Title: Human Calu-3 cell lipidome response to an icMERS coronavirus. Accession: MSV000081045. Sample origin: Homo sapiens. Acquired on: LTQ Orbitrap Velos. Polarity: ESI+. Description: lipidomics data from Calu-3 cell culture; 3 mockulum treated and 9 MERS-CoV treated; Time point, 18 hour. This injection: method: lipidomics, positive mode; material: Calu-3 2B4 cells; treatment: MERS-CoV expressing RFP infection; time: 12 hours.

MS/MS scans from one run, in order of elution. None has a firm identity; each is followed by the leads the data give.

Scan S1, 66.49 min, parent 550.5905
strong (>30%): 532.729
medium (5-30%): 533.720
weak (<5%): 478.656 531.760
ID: Composition C37H76NO+; not identified further. This scan alone may not settle the call.

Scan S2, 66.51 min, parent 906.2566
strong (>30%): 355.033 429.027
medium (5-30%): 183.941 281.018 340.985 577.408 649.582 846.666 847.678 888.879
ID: Reads as siloxane background ion. This scan alone may not settle the call. Confidence 0.93.

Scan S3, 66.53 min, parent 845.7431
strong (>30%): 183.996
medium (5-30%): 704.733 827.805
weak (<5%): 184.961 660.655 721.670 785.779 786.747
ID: Best ion formula, uncertain: C49H102N2O6P+. This scan alone may not settle the call.

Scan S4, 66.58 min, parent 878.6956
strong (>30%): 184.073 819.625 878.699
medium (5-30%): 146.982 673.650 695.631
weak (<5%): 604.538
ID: Best ion formula, uncertain: C52H97NO7P+. This spectrum alone may not be enough to confirm it. Confidence 0.51.
Assigned peaks: 878.699: C52H97NO7P+ precursor | 819.625: C49H88O7P+ (C3H9N lost) | 695.631: C47H83O3+ | 673.650: C45H85O3+ | 184.073: C5H15NO4P+

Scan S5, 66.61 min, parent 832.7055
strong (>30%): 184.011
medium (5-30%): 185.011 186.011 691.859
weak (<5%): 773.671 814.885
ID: Best ion formula, uncertain: C48H97NO7P+. The selected precursor is its M+2 isotope peak.

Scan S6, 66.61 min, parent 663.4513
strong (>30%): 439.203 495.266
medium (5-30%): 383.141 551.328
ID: [M+H]+ of C42H63O4P; probably Tris(2,4-di-tert-butylphenyl)phosphate, CC(C)(C)c1ccc(OP(=O)(Oc2ccc(C(C)(C)C)cc2C(C)(C)C)Oc2ccc(C(C)(C)C)cc2C(C)(C)C)c(C(C)(C)C)c1 or a near isomer. Class: Organic phosphoric acids and derivatives. Confidence 0.83.
Assigned peaks: 551.328: C34H48O4P+ | 495.266: C30H40O4P+ | 439.203: C26H32O4P+ | 383.141: C22H24O4P+
Ranked candidates for C42H63O4P [M+H]+: Tris(2,4-di-tert-butylphenyl)phosphate, CC(C)(C)c1ccc(OP(=O)(Oc2ccc(C(C)(C)C)cc2C(C)(C)C)Oc2ccc(C(C)(C)C)cc2C(C)(C)C)c(C(C)(C)C)c1 43% | tris(3,5-ditert-butylphenyl) phosphate, CC(C)(C)c1cc(OP(=O)(Oc2cc(C(C)(C)C)cc(C(C)(C)C)c2)Oc2cc(C(C)(C)C)cc(C(C)(C)C)c2)cc(C(C)(C)C)c1 3% | none of these 54%

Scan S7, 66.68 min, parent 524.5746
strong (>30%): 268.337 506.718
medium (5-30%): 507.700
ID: Best ion formula, uncertain: C35H74NO+.

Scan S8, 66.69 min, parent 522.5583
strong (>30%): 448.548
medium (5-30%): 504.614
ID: Reads as inorganic or metal-containing ion. This scan alone may not settle the call. Confidence 0.59.

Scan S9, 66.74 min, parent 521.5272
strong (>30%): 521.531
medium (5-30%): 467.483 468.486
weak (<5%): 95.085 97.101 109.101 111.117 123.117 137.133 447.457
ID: Reads as inorganic or metal-containing ion. This scan alone may not settle the call. Confidence 0.78.

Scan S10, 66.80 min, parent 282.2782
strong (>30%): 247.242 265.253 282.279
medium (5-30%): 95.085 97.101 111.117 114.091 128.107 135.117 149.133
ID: Tentatively the lipid FA 18:1 amide (C18H35NO, [M+H]+). Confidence 0.61.
Assigned peaks: 282.279: C18H36NO+ precursor | 265.253: C18H33O+ (NH3 lost) | 247.242: C18H31+ (H2O + NH3 lost) | 149.133: C11H17+ | 135.117: C10H15+ | 128.107: C7H14NO+ | 114.091: C6H12NO+ | 111.117: C8H15+ | 97.101: C7H13+ | 95.085: C7H11+

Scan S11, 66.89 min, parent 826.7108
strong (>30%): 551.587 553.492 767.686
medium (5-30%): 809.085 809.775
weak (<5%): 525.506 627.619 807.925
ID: Composition C49H96NO8+; not identified further. This scan alone may not settle the call.

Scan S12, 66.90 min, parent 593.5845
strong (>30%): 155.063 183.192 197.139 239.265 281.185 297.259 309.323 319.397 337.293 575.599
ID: Best ion formula, uncertain: C39H77O3+. This scan alone may not settle the call.

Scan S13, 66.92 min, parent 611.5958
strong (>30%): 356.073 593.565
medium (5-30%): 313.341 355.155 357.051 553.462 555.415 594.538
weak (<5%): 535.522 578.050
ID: Best ion formula, uncertain: C39H79O4+. This scan alone may not settle the call.

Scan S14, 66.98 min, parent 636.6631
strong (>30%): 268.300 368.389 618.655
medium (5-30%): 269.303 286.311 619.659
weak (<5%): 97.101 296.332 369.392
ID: [M+H]+ of C42H85NO2; a weak lead is N-[(2S,3R)-3-hydroxyoctadecan-2-yl]tetracosanamide, CCCCCCCCCCCCCCCCCCCCCCCC(=O)NC(C)C(O)CCCCCCCCCCCCCCC or something close to it. Confidence 0.52.
Assigned peaks: 618.655: C42H84NO+ (H2O lost) | 368.389: C24H50NO+ | 296.332: C20H42N+ | 286.311: C18H40NO+ | 268.300: C18H38N+
Ranked candidates for C42H85NO2 [M+H]+: N-[(2S,3R)-3-hydroxyoctadecan-2-yl]tetracosanamide, CCCCCCCCCCCCCCCCCCCCCCCC(=O)NC(C)C(O)CCCCCCCCCCCCCCC 52% | N-(1-hydroxyoctadecan-2-yl)tetracosanamide, CCCCCCCCCCCCCCCCCCCCCCCC(=O)NC(CO)CCCCCCCCCCCCCCCC 5% | none of these 43%

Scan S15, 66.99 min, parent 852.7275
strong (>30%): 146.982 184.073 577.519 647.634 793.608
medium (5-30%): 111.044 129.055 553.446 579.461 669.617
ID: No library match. Formula: undetermined. Small ions: 129.055 C6H9O3+.

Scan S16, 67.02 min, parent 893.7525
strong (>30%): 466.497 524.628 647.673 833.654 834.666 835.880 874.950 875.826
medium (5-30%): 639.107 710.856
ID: Best ion formula, uncertain: C53H101N2O8+. Another ion of the same compound would help confirm this.

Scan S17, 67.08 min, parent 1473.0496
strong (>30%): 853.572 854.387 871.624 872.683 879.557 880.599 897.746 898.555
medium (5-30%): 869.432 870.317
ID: Best ion formula, uncertain: C81H152NO17P2+. This scan alone may not settle the call. Much of the strong signal is not assigned to this ion.

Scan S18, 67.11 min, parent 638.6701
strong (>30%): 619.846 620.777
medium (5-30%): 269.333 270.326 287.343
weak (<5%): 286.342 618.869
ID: Reads as inorganic or metal-containing ion. Confidence 0.80.

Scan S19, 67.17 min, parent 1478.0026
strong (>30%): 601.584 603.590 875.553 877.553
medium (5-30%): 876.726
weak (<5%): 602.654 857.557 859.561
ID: Best ion formula, uncertain: C81H148NaO17P2+. This scan alone may not settle the call. Much of the strong signal is not assigned to this ion.

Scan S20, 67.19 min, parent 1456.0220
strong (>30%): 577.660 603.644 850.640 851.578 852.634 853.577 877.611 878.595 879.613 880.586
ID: Best ion formula, uncertain: C81H149O17P2+. Another ion of the same compound would help confirm this. Much of the strong signal is not assigned to this ion.

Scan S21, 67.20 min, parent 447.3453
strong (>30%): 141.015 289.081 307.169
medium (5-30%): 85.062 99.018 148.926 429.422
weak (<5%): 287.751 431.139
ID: Best ion formula, uncertain: C28H47O4+. This scan alone may not settle the call. Much of the strong signal is not assigned to this ion.

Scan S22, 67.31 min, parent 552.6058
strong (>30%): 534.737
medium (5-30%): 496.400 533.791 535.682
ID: Best ion formula, uncertain: C37H78NO+.

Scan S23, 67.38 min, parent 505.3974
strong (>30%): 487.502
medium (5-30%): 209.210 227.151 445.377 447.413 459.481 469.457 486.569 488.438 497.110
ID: Best ion formula, uncertain: C30H53N2O4+. This scan alone may not settle the call.

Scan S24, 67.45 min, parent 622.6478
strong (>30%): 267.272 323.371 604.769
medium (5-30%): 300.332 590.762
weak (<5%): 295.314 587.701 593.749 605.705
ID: Best ion formula, uncertain: C41H84NO2+. This scan alone may not settle the call. Much of the strong signal is not assigned to this ion.

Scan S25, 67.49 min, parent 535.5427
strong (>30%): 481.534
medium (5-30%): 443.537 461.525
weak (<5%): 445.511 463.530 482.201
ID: Reads as inorganic or metal-containing ion. This scan alone may not settle the call. Confidence 0.78.

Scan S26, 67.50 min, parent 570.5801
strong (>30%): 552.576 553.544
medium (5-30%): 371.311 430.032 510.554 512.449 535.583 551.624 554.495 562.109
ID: Best ion formula, uncertain: C36H76NO3+.

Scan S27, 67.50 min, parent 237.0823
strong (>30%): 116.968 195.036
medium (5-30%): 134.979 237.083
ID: Likely calcium adduct ion: CaC8H21O3S+. Confidence 0.93.

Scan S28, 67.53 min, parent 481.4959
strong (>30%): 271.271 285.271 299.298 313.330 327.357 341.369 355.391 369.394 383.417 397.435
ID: Best ion formula, uncertain: C32H65O2+. This scan alone may not settle the call. Much of the strong signal is not assigned to this ion.

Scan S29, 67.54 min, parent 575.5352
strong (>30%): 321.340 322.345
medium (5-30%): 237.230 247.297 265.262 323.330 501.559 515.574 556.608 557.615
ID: Best ion formula, uncertain: C36H72NaO3+. Another ion of the same compound would help confirm this.

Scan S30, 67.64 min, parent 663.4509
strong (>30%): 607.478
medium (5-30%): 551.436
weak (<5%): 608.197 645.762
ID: Composition C42H64O4P+; not identified further. This scan alone may not settle the call.
